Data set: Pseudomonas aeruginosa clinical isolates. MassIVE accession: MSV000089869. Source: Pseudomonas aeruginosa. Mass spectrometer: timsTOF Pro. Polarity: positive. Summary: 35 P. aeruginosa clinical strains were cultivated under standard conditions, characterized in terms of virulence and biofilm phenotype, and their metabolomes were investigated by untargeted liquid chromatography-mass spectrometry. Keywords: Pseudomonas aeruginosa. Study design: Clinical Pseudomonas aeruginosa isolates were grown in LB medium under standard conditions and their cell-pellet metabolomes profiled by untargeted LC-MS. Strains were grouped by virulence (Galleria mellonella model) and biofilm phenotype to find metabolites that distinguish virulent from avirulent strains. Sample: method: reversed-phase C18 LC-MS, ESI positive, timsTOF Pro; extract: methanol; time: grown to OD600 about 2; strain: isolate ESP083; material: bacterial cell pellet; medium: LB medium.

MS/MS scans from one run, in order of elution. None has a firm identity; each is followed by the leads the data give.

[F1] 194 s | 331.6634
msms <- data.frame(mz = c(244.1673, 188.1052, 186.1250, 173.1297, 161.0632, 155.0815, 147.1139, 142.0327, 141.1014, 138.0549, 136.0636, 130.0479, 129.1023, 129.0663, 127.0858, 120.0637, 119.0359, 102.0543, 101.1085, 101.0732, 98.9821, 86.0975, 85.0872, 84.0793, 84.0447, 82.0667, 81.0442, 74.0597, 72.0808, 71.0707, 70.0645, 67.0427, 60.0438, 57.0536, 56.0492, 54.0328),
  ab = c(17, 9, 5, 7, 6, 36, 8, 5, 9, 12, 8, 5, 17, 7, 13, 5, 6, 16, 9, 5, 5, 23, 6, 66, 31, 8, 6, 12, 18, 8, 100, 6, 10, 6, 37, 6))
Low-mass fragments fit 129.1023 C6H13N2O+, 129.0663 C5H9N2O2+, 84.0447 C4H6NO+, 81.0442 C4H5N2+, 74.0597 C3H8NO+, 72.0808 C4H10N+, 70.0645 C4H8N+, 60.0438 C2H6NO+, 56.0492 C3H6N+. No confident formula. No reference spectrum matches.

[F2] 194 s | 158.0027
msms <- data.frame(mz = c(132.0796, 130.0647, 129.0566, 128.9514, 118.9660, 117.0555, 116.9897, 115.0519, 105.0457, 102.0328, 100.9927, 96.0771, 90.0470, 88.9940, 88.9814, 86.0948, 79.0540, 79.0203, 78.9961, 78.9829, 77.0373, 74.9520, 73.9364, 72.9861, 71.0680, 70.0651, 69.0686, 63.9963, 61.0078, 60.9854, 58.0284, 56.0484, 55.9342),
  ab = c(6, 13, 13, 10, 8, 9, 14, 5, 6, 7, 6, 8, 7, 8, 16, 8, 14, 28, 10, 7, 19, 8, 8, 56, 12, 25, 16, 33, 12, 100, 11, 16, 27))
Likely inorganic or metal-containing ion. A better scan would help confirm this. (p = 0.74)

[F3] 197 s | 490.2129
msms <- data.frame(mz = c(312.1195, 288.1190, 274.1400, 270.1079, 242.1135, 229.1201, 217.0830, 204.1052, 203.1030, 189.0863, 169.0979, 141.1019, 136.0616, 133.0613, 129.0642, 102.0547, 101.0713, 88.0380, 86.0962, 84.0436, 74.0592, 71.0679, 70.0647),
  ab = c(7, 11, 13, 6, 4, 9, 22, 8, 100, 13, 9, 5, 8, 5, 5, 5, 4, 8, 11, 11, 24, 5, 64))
Tentatively CC(N)C(=O)N1CCCC1C(=O)NC(CCC(=O)O)C(=O)NC(CO)C(=O)NC(CO)C(=O)O or a related isomer (C19H31N5O10, [M+H]+). Class: Polypeptides. (p = 0.50).
Assigned peaks: m/z 312.1195 C13H18N3O6+; m/z 288.1190 C11H18N3O6+; m/z 274.1400 C11H20N3O5+; m/z 270.1079 C11H16N3O5+; m/z 242.1135 C10H16N3O4+; m/z 203.1030 C8H15N2O4+; m/z 189.0863 C7H13N2O4+; m/z 169.0979 C8H13N2O2+; m/z 141.1019 C7H13N2O+; m/z 136.0616 C5H6N5+; m/z 133.0613 C4H9N2O3+; m/z 102.0547 C4H8NO2+; m/z 101.0713 C4H9N2O+; m/z 86.0962 C5H12N+; m/z 84.0436 C4H6NO+; m/z 74.0592 C3H8NO+; m/z 70.0647 C4H8N+
